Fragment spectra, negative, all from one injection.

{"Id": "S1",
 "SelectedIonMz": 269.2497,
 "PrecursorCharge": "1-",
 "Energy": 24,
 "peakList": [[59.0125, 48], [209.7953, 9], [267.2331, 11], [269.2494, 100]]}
Ion formula C17H33O2-; adduct and structure open. The spectrum may be mixed. RT = 2.0 min

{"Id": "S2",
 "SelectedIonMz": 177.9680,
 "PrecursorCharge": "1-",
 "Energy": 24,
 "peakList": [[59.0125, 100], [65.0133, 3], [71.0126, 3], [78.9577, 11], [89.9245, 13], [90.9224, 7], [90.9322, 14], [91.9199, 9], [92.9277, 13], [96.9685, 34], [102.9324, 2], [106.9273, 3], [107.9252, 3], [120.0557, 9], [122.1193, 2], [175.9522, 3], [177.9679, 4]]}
Reads as inorganic or metal-containing ion. RT = 2.0 min

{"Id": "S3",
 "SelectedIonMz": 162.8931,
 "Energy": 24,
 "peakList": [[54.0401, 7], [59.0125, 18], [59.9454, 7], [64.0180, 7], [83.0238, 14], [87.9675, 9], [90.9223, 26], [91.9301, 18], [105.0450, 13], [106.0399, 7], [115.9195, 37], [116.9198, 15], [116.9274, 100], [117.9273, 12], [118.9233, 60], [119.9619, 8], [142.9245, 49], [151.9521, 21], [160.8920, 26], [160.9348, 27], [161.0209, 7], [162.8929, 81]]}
Reads as inorganic or metal-containing ion. The spectrum may be mixed. RT = 2.0 min

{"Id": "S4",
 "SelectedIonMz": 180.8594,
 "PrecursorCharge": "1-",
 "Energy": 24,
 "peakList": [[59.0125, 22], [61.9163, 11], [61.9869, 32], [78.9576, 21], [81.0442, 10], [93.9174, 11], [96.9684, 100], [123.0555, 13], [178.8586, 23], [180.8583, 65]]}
Reads as inorganic or metal-containing ion. The spectrum may be mixed. RT = 2.0 min

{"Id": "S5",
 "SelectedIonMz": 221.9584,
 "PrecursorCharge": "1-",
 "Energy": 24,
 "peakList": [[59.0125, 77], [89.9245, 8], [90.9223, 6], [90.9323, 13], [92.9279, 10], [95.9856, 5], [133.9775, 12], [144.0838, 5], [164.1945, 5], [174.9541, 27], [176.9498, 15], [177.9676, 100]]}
Reads as inorganic or metal-containing ion. RT = 2.1 min

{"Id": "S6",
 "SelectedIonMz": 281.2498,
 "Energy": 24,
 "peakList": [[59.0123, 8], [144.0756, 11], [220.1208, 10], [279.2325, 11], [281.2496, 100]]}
Ion formula C18H33O2-; adduct and structure open. RT = 2.1 min

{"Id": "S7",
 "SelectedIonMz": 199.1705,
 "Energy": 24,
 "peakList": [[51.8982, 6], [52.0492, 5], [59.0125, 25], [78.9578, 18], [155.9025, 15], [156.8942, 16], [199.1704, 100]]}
Best ion formula, uncertain: C12H23O2-. This scan alone may not settle the call. RT = 2.1 min

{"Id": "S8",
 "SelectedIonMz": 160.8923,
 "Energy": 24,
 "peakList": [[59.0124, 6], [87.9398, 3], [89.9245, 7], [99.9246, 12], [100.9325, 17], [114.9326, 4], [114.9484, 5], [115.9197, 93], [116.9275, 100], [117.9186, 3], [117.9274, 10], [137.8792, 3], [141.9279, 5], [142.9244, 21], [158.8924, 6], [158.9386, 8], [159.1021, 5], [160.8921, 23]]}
Reads as inorganic or metal-containing ion. The spectrum may be mixed. RT = 2.1 min

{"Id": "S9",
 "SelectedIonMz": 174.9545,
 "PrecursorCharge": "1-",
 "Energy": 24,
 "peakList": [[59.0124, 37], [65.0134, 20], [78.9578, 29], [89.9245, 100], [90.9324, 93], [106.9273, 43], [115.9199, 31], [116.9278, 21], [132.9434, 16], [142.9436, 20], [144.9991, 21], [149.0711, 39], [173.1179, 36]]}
Reads as inorganic or metal-containing ion. RT = 2.1 min

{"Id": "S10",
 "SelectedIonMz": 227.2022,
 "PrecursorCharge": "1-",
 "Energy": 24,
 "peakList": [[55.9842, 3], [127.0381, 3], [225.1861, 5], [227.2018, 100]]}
Ion formula C14H27O2-; adduct and structure open. This scan alone may not settle the call. RT = 2.1 min

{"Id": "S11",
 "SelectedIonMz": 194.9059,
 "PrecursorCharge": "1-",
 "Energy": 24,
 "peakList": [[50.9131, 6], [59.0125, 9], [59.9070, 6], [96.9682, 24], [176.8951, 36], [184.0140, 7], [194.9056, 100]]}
Reads as inorganic or metal-containing ion. RT = 2.1 min

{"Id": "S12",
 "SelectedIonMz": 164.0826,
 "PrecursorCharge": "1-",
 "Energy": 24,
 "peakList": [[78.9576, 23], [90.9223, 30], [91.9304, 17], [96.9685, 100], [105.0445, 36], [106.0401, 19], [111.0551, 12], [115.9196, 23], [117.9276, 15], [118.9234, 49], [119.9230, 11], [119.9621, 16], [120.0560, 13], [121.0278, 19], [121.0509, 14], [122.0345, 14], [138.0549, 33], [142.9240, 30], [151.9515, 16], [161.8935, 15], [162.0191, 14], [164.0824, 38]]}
Precursor loses C3H6 to 122.0345. No confident formula. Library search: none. RT = 2.1 min

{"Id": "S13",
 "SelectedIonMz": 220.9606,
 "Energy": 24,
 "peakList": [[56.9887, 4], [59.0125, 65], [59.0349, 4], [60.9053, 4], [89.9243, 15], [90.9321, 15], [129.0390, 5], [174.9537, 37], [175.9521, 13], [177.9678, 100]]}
Reads as inorganic or metal-containing ion. RT = 2.1 min

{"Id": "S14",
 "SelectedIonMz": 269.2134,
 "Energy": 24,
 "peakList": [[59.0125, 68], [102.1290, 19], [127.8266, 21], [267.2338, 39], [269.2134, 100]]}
Best ion formula, uncertain: C16H29O3-. The spectrum may be mixed. RT = 2.1 min

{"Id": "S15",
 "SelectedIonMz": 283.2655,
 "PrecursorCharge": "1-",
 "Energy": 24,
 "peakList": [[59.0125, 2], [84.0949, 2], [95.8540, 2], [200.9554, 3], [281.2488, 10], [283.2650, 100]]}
Likely formula C18H36O2 ([M-H]-, ion C18H35O2-). RT = 2.2 min

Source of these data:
Organism: Homo sapiens
Instrument: Thermo Q Exactive Orbitrap
Study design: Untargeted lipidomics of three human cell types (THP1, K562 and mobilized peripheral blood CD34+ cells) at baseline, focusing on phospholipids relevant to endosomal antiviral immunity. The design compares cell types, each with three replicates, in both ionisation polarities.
Strain: mobilized peripheral blood CD34+ cells
Material: cultured cells
Run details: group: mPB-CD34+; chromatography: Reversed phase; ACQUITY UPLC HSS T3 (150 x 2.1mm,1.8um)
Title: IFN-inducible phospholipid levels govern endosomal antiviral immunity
